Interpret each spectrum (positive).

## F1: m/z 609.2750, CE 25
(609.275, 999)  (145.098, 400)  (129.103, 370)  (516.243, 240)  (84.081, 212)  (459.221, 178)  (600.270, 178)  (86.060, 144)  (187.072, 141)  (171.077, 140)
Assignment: Small ions: 171.077 C7H11N2O3+, 145.098 C6H13N2O2+, 129.103 C6H13N2O+, 86.060 C4H8NO+, 84.081 C5H10N+.

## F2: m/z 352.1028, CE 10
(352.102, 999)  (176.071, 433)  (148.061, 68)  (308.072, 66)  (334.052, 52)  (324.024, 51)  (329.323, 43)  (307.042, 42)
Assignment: Ion formula probably C16H18NO8+.
Annotated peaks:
148.061: C5H10NO4+
176.071: C10H10NO2+
352.102: C16H18NO8+ precursor

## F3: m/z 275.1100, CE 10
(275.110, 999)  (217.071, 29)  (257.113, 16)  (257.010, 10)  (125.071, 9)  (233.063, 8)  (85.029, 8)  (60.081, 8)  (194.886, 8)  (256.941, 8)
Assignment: Precursor loses C3H6 to 233.063. Small ions: 125.071 C6H9N2O+, 85.029 C4H5O2+, 60.081 C3H10N+.

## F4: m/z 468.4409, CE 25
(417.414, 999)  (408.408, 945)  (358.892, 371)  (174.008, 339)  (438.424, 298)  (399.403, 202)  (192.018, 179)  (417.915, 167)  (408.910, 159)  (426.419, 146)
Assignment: Unknown.

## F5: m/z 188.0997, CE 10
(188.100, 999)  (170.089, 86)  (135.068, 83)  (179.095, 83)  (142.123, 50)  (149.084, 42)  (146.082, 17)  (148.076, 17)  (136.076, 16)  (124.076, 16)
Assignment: Precursor loses H2O to 170.089. Small ions: 142.123 C8H16NO+.

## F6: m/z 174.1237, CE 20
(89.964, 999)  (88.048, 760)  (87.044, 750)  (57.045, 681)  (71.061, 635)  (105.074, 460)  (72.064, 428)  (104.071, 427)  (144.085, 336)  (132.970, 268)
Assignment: Ion formula probably C7H16N3O2+. The call may need more than this one scan. Some main peaks are unassigned, so the spectrum may be mixed.

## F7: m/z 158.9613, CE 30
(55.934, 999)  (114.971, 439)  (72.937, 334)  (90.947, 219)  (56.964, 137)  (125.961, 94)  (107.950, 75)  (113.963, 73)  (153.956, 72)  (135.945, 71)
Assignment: Reads as inorganic or metal-containing ion.

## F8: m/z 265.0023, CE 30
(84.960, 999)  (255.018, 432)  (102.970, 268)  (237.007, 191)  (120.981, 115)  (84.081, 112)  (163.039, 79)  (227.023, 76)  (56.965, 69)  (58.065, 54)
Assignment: Probably not a sample metabolite as such: calcium adduct ion, CaC10H9O6+.

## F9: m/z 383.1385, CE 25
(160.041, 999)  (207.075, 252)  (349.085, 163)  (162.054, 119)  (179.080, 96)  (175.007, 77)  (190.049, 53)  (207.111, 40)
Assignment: Tentatively Amoxicillin, CC1(C)SC2C(NC(=O)C(N)c3ccc(O)cc3)C(=O)N2C1C(=O)O or a related isomer (C16H19N3O5S, [M+NH4]+).
Ranked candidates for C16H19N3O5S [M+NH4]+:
Amoxicillin, CC1(C)SC2C(NC(=O)C(N)c3ccc(O)cc3)C(=O)N2C1C(=O)O, p=61%
amoxicillin diketopiperazine, CC1(C)SC(C2NC(=O)C(c3ccc(O)cc3)NC2=O)NC1C(=O)O, p=5%
something else, p=34%
Annotated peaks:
162.054: C7H6N4O+•

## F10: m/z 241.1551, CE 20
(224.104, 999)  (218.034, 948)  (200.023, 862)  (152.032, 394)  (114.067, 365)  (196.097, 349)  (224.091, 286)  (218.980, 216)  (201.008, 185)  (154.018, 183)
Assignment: Ion formula probably C12H21N2O3+. The call may need more than this one scan. Some main peaks are unassigned, so the spectrum may be mixed.

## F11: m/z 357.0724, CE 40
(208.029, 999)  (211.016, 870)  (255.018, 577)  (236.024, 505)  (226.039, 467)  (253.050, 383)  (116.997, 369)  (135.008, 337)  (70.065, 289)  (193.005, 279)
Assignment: Small ions: 70.065 C4H8N+.

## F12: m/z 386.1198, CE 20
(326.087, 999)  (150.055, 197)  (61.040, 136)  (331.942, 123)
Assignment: Candidate ion formulas, none certain: C15H20N3O9+ (77% of fragment height). The first would be C15H19N3O9 as [M+H]+. If C15H20N3O9+: peaks explained: 326.087 C14H16NO8+, 150.055 C8H8NO2+.

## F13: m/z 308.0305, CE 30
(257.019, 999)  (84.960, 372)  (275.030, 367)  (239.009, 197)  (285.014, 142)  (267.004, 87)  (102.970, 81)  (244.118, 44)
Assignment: Reads as inorganic or metal-containing ion. A better scan would help confirm this.

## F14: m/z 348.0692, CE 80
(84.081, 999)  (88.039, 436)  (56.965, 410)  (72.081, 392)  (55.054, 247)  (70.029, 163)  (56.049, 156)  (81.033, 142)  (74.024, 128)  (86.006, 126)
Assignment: Ion C14H15NNaO8+, likely [M+Na]+ of C14H15NO8; structure open. A better scan would help confirm this.
Annotated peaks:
55.054: C4H7+
56.049: C3H6N+
70.029: C3H4NO+
72.081: C4H10N+
74.024: C2H4NO2+
81.033: C5H5O+
84.081: C5H10N+
88.039: C3H6NO2+

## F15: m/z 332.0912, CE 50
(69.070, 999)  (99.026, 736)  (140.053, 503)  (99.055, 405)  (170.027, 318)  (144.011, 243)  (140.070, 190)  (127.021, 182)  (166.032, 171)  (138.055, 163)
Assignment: Ion C12H18N3O6S+, likely [M+H]+ of C12H17N3O6S; structure open.
Annotated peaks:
69.070: C5H9+
99.026: C5H7S+
99.055: C4H7N2O+
127.021: C6H7OS+
138.055: C7H8NO2+
140.053: C7H10NS+
140.070: C7H10NO2+
144.011: C5H6NO2S+
166.032: C8H8NOS+
170.027: C7H8NO2S+

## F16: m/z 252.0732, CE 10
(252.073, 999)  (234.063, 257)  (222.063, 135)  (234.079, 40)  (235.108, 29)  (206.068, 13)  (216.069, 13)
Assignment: Precursor loses H2O to 234.063, CH2O to 222.063.

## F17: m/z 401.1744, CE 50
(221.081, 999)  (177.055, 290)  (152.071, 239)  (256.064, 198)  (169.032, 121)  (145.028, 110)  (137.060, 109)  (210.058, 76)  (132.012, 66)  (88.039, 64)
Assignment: Candidate ion formulas, none certain: C18H29N2O6S+ (93% of fragment height). If C18H29N2O6S+: assigned ions: 256.064 C11H14NO4S+, 221.081 C12H13O4+, 210.058 C10H12NO2S+, 177.055 C10H9O3+, 169.032 C8H9O2S+, 152.071 C8H10NO2+, 145.028 C9H5O2+, 137.060 C8H9O2+, 132.012 C4H6NO2S+, 88.039 C3H6NO2+.

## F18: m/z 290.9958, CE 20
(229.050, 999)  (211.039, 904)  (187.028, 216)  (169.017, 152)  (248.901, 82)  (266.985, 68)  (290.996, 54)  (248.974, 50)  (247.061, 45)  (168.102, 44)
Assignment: Ion formula probably C13H7O6S+. Some main peaks are unassigned, so the spectrum may be mixed.

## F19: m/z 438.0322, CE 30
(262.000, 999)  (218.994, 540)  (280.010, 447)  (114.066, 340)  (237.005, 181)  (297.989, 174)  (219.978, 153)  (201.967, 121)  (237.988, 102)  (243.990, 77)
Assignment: Precursor loses C6H8O6 to 262.000. Small ions: 114.066 C4H8N3O+.

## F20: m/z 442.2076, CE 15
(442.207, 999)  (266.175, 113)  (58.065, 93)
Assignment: Ion formula probably C21H32NO9+.
Ranked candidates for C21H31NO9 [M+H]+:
CN(C)CC1CC(OC2OC(C(=O)O)C(O)C(O)C2O)CCC1(O)c1cccc(O)c1, p=10%
CN(C)CC1CC(O)CCC1(OC1OC(C(=O)O)C(O)C(O)C1O)c1cccc(O)c1, p=9%
something else, p=81%
Annotated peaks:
58.065: C3H8N+
266.175: C15H24NO3+
442.207: C21H32NO9+ precursor

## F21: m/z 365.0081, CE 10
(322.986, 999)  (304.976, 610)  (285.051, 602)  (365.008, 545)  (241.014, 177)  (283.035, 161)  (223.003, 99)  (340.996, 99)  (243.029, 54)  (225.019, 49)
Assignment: Precursor loses SO3 to 285.051. Candidate ion formulas, none certain: C14H9N2O8S+ (70% of fragment height). The first would be C14H8N2O8S as [M+H]+. If C14H9N2O8S+: fragment formulas: 322.986 C13H7O8S+, 285.051 C14H9N2O5+, 243.029 C13H7O5+.

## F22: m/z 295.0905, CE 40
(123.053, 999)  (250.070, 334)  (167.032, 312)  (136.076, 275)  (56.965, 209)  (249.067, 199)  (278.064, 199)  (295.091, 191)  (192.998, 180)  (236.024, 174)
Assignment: Precursor loses NH3 to 278.064, CH3NO to 250.070. Small ions: 136.076 C8H10NO+. Candidate ion formulas, none certain: C11H16N2NaO6+ (57% of fragment height).

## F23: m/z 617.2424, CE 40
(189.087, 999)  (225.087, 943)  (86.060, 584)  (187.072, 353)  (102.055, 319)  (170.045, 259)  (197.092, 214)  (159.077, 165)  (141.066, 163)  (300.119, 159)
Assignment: Small ions: 170.045 C7H8NO4+, 159.077 C6H11N2O3+, 141.066 C6H9N2O2+, 102.055 C4H8NO2+, 86.060 C4H8NO+.

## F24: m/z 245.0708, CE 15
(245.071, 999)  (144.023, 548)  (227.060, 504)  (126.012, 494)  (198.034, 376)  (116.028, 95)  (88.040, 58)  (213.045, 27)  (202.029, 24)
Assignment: Tentatively CON=C(C(=O)NCCO)c1csc(N)n1 (C8H12N4O3S, [M+H]+).
Ranked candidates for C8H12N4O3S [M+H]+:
CON=C(C(=O)NCCO)c1csc(N)n1, p=50%
something else, p=50%
Annotated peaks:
88.040: C3H6NO2+
116.028: C3H6N3S+
126.012: C4H4N3S+
144.023: C4H6N3OS+
198.034: C7H8N3O2S+ (CH5NO lost)
202.029: C6H8N3O3S+ (C2H5N lost)
213.045: C7H9N4O2S+ (CH4O lost)
227.060: C8H11N4O2S+ (H2O lost)
245.071: C8H13N4O3S+ precursor

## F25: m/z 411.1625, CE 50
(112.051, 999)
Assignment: Small ions: 112.051 C4H6N3O+. Candidate ion formulas, none certain: C16H23N6O7+ (95% of fragment height). The first would be C16H22N6O7 as [M+H]+.

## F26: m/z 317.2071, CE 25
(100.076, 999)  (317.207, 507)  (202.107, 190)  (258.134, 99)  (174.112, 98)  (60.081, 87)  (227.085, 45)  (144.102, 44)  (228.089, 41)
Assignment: Ion formula probably C15H29N2O5+.
Ranked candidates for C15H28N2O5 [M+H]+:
CCC(=O)NCCCCC(=O)OC(CC(=O)[O-])C[N+](C)(C)C (in silico), p=12%
something else, p=88%
Annotated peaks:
60.081: C3H10N+
100.076: C5H10NO+
144.102: C7H14NO2+
174.112: C8H16NO3+
202.107: C9H16NO4+
258.134: C12H20NO5+ (C3H9N lost)
317.207: C15H29N2O5+ precursor

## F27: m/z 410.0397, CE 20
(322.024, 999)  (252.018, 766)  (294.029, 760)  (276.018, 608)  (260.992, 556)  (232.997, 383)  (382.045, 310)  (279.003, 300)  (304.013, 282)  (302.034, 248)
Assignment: Reads as metal adduct ion.

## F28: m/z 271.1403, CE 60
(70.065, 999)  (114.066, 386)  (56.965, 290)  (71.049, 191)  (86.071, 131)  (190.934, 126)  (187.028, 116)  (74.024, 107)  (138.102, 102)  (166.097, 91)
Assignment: Ion formula probably C11H19N4O4+.
Annotated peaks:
70.065: C4H8N+
71.049: C4H7O+
74.024: C2H4NO2+
86.071: C3H8N3+
114.066: C4H8N3O+
138.102: C7H12N3+
166.097: C8H12N3O+

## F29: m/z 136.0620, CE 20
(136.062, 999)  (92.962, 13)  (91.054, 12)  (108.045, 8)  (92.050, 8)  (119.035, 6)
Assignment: Ion formula probably C5H6N5+.

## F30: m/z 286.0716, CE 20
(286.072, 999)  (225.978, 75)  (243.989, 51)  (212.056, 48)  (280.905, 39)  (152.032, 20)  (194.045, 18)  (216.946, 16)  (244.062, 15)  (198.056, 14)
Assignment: Precursor loses C2H2O to 244.062.

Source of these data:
Study organism: Homo sapiens
Project: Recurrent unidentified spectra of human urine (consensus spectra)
